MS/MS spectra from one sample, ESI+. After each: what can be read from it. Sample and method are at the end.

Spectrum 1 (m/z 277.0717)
m/z 87.045 intensidad 7 [C4H7O2+] | m/z 135.047 intensidad 4 | m/z 161.024 intensidad 3 | m/z 163.040 intensidad 4 | m/z 189.025 intensidad 5 | m/z 189.055 intensidad 4 | m/z 190.018 intensidad 2 | m/z 191.034 intensidad 100 [C10H7O4+ (loss of C4H6O2)] | m/z 192.038 intensidad 12 | m/z 217.054 intensidad 10 | m/z 219.062 intensidad 3 | m/z 257.105 intensidad 3 | m/z 264.113 intensidad 2 | m/z 273.205 intensidad 3 | m/z 277.073 intensidad 13 [C14H13O6+ precursor]
ID: Likely formula C14H12O6 ([M+H]+, ion C14H13O6+). (p = 0.70). tR 133 s.

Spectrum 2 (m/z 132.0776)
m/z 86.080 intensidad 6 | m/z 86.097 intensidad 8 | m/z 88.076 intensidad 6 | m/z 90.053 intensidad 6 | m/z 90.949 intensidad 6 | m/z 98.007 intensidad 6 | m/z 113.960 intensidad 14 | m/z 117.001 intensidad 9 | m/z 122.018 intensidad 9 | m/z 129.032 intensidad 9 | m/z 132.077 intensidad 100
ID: The ion is C4H10N3O2+. This scan alone may not settle the call. tR 151 s.

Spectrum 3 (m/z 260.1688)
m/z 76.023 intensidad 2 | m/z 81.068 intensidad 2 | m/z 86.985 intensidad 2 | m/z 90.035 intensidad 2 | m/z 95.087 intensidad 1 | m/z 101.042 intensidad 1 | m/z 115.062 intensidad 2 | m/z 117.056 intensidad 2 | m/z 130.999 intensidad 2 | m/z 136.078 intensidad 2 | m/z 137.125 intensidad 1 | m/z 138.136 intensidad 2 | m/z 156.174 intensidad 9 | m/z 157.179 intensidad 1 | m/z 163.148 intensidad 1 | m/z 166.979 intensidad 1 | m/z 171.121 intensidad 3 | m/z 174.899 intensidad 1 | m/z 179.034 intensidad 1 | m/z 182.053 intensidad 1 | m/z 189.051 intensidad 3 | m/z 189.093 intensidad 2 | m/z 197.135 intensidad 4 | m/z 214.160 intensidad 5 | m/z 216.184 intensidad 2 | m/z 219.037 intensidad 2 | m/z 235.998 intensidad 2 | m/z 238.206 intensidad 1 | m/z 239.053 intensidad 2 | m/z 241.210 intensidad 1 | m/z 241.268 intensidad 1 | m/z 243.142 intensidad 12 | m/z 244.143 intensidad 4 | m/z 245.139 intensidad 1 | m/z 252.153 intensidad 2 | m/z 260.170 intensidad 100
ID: The ion is C13H26NO2S+. This scan alone may not settle the call. tR 171 s.

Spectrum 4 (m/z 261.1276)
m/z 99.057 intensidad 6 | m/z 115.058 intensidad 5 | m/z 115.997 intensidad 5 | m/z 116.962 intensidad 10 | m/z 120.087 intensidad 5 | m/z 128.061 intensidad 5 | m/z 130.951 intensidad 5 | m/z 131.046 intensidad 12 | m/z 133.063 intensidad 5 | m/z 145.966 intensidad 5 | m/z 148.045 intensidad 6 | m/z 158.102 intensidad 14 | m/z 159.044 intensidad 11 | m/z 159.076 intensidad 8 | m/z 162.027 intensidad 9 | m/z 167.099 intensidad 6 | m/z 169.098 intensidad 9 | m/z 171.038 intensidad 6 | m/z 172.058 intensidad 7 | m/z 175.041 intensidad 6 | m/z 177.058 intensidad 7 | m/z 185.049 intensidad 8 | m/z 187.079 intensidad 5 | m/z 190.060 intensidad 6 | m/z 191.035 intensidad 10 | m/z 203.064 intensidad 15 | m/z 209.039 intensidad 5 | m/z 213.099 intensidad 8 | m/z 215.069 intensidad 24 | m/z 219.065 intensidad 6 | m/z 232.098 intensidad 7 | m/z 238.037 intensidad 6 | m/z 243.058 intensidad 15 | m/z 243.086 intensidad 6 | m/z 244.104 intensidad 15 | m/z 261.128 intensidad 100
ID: Best ion formula, uncertain: C11H21N2O3S+. This scan alone may not settle the call. tR 136 s.

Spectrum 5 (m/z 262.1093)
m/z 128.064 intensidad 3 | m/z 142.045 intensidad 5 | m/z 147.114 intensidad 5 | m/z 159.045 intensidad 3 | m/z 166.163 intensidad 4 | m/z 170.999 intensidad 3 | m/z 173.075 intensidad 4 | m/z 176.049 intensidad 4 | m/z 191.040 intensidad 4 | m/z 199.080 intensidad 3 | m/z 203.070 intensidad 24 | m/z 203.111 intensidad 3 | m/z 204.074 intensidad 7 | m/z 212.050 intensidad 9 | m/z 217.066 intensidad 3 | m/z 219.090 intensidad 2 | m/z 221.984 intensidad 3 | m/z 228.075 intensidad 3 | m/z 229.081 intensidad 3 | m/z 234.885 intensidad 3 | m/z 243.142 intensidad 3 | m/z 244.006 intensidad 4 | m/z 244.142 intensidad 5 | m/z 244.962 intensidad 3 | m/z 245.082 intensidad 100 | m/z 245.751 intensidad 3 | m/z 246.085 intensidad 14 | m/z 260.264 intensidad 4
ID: Precursor loses NH3 to 245.082. Formula candidates: C14H16NO4+ 0.23. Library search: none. tR 155 s.

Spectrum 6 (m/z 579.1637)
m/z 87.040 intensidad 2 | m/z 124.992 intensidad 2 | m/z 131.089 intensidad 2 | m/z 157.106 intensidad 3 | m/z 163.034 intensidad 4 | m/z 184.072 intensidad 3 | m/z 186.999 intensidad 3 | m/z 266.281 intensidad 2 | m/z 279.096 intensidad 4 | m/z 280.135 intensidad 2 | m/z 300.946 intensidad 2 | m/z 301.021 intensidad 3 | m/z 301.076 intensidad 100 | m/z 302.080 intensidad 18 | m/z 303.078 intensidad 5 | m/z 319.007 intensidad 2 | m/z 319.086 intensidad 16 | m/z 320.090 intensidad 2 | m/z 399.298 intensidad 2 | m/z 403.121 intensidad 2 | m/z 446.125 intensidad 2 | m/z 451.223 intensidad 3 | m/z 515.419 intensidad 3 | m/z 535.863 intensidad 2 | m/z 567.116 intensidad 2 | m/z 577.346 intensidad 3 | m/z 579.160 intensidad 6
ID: Best ion formula, uncertain: C36H30NaO2P2+. tR 174 s.

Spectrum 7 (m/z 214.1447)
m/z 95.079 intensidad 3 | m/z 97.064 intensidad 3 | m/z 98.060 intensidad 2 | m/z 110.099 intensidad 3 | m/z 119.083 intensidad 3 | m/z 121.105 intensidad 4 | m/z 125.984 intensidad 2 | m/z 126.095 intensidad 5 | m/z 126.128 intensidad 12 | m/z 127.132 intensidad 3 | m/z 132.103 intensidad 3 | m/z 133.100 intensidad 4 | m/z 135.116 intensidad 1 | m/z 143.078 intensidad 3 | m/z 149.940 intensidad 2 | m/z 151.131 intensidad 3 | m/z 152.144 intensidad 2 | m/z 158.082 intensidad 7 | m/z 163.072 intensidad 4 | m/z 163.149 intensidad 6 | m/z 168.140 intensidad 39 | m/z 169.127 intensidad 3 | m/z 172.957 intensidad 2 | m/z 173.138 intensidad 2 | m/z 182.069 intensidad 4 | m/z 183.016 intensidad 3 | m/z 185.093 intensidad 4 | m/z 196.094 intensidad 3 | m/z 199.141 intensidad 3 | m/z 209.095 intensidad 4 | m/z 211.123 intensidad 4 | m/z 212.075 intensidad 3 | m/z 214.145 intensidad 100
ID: Best ion formula, uncertain: C11H20NO3+. tR 151 s.

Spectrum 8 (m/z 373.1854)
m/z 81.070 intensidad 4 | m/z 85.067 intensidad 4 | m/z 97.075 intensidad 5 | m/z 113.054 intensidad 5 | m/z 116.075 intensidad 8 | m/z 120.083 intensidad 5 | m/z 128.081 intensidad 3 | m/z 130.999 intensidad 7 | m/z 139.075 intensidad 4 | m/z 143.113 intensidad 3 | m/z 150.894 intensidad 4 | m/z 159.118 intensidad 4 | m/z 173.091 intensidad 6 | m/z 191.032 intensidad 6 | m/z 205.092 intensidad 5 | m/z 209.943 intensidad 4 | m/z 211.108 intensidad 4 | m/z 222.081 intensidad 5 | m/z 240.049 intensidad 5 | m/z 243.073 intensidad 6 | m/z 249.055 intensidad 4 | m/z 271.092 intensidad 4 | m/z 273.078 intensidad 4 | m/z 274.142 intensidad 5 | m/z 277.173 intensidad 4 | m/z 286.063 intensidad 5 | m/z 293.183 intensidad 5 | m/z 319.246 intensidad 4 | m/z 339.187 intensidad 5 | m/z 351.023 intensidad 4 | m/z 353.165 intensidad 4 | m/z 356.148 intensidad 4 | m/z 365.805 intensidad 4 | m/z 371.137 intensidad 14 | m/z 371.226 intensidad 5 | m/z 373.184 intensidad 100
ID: Fragments with one fitting formula: 81.070 C6H9+. No formula scored well. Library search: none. tR 137 s.

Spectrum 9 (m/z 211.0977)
m/z 105.034 intensidad 16 [C7H5O+] | m/z 105.070 intensidad 6 [C8H9+] | m/z 122.016 intensidad 9 | m/z 125.987 intensidad 5 | m/z 143.996 intensidad 6 | m/z 146.024 intensidad 7 | m/z 149.060 intensidad 100 [C9H9O2+ (loss of C2H6O2)] | m/z 155.064 intensidad 7 | m/z 162.007 intensidad 6 | m/z 178.993 intensidad 6 | m/z 179.109 intensidad 6 | m/z 181.059 intensidad 9 | m/z 182.067 intensidad 7 | m/z 183.139 intensidad 7 | m/z 188.026 intensidad 6 | m/z 193.111 intensidad 7 | m/z 195.141 intensidad 6 | m/z 206.041 intensidad 8 | m/z 211.094 intensidad 7 [C11H15O4+ precursor]
ID: Likely formula C11H14O4 ([M+H]+, ion C11H15O4+). (p = 0.75). tR 139 s.
Possible structures for C11H14O4 [M+H]+ (probability): 2-(2-Hydroxyethoxy)ethyl benzoate, O=C(OCCOCCO)c1ccccc1: 0.39; something else: 0.61

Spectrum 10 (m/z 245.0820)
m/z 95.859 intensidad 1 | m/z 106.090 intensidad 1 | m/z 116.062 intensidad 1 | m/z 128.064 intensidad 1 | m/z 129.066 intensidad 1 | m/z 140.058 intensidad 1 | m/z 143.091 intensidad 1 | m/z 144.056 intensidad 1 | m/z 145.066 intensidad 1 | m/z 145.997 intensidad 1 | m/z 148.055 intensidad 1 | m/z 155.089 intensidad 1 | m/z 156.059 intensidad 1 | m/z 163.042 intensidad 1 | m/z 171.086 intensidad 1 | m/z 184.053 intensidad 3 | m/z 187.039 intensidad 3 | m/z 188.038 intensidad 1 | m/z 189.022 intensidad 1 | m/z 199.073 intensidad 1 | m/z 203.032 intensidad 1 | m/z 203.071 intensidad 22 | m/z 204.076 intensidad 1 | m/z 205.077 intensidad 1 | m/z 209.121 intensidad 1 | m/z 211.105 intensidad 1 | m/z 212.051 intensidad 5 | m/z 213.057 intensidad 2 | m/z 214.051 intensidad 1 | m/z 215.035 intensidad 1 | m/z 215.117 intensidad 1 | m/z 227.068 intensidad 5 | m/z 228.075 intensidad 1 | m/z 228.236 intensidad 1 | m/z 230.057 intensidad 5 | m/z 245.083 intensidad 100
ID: Precursor loses C2H2O to 203.071. Formula candidates: C14H13O4+ 0.95. If right, neutral C14H12O4, [M+H]+. Under C14H13O4+: fragments: 203.071 C12H11O3+, 187.039 C11H7O3+. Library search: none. tR 155 s.

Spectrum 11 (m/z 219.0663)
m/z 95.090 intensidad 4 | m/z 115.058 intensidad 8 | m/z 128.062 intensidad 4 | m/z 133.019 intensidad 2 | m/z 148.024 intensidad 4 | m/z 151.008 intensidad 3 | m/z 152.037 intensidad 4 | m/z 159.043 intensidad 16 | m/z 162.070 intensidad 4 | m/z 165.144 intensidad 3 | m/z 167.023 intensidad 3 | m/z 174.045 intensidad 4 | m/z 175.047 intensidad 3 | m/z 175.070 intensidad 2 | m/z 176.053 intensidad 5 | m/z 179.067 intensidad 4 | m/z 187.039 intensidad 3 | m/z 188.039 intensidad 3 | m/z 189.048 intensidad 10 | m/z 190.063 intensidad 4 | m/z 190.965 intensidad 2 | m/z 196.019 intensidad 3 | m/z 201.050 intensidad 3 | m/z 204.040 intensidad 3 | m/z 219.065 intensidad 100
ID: Best ion formula, uncertain: C12H11O4+. tR 139 s.

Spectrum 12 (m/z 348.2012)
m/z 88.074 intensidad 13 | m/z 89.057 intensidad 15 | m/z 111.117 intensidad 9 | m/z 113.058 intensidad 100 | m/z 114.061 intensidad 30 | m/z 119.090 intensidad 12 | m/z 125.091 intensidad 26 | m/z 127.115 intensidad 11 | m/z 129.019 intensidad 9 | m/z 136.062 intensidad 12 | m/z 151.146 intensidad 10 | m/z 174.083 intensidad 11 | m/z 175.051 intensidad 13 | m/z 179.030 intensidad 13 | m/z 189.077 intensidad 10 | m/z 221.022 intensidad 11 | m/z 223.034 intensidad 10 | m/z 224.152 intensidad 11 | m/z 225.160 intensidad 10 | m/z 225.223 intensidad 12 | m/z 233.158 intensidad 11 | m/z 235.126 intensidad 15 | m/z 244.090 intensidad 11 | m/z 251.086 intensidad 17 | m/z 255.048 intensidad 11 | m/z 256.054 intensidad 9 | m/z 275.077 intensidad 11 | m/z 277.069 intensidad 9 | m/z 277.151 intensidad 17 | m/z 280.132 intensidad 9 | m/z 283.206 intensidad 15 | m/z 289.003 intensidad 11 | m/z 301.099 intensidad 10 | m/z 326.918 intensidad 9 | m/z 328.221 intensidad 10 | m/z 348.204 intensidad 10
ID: Fragments with one fitting formula: 129.019 C5H5O4+, 111.117 C8H15+. No formula scored well. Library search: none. tR 181 s.

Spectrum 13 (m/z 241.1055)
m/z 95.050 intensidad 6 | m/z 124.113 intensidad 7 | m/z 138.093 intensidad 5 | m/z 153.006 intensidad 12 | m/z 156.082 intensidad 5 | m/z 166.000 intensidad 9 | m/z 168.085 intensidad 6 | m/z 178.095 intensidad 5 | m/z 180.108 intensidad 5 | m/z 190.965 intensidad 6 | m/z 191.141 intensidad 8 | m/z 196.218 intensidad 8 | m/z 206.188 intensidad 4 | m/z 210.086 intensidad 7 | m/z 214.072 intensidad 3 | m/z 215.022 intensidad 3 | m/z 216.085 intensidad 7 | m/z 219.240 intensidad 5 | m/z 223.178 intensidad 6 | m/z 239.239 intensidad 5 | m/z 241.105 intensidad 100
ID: No formula scored well. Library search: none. tR 164 s.

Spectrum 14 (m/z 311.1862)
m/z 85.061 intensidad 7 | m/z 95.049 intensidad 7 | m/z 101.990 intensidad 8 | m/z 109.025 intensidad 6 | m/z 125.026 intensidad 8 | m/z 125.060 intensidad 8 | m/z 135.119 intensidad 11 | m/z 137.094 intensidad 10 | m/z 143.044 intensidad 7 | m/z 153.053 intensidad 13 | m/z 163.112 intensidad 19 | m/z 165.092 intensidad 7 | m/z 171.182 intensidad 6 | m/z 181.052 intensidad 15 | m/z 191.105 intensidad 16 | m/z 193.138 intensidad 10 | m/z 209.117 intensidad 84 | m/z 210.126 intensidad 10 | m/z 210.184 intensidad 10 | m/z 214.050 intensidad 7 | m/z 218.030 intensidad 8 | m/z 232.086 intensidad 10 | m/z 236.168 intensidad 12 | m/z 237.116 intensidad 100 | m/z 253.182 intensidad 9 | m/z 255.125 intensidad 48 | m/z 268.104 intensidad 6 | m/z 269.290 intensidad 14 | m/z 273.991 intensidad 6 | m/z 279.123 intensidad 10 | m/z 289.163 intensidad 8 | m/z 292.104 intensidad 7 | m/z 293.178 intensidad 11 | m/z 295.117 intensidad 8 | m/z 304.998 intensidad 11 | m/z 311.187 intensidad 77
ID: Best ion formula, uncertain: C17H27O5+. tR 188 s.

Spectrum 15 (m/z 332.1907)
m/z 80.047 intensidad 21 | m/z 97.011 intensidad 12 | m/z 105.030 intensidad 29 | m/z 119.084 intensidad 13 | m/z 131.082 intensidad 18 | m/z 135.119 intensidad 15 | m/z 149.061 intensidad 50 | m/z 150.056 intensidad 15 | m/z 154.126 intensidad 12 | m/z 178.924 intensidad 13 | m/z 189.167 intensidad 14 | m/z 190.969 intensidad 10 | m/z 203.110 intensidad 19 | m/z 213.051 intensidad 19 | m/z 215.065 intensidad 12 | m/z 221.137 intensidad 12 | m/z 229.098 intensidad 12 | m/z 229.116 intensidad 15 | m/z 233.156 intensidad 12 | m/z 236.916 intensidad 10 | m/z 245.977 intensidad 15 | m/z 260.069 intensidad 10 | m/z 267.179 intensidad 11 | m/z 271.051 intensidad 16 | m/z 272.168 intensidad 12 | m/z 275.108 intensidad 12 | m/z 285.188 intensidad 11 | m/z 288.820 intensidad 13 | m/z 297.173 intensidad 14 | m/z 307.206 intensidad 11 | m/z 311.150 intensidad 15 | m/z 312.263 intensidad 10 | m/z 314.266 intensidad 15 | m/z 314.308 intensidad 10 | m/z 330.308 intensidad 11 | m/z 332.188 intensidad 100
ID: Best ion formula, uncertain: C16H30NO4S+. The call may need more than this one scan. tR 166 s.

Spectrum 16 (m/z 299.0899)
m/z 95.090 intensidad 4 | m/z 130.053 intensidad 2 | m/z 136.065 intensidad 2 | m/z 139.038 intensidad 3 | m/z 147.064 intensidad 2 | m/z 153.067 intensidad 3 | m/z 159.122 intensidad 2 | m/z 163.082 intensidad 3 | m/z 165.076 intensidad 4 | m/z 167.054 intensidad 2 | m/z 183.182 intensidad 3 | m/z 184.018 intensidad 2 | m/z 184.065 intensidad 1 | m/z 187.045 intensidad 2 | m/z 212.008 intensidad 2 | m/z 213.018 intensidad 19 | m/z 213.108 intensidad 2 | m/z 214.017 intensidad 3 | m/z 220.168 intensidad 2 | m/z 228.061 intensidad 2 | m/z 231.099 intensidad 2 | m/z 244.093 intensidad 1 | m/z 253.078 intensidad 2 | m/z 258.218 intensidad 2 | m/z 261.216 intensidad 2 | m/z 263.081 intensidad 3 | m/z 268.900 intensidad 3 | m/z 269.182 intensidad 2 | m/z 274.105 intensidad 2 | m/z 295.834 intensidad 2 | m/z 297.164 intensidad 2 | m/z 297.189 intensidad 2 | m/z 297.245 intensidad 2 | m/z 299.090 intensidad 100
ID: Best ion formula, uncertain: C15H16NaO5+. tR 135 s.

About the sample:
Sample origin: Mus musculus
MS platform: Bruker impact HD (Q-TOF)
Preparation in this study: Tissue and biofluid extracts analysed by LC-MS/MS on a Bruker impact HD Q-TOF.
Material: maternal brain
Treatment: saline (vehicle control)
Time: embryonic day 17.5
Data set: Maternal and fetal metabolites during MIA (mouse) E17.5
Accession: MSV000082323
